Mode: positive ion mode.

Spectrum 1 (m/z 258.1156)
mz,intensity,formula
94.029,2,
95.086,3,
97.065,2,
99.027,2,
105.037,11,C4H9OS+
105.070,17,C8H9+
121.065,6,C8H9O+
121.101,3,
126.037,100,C6H8NS+
129.070,3,
144.048,10,C6H10NOS+
181.123,3,
183.102,2,
217.158,2,
223.132,3,
240.065,2,
241.143,4,
258.115,20,C12H20NO3S+ precursor
-> C12H20NO3S+; most likely C12H19NO3S as [M+H]+. No structure assigned. Retention time: 265 s.

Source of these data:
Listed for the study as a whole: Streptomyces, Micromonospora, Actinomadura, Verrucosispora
Mass spectrometer: Q Exactive
Time: 7 days
Method: Q Exactive, C18, positive mode
Strain: PTE-030
Extract: ethyl acetate
Material: bacterial culture crude extract
Medium: medium A1
Title: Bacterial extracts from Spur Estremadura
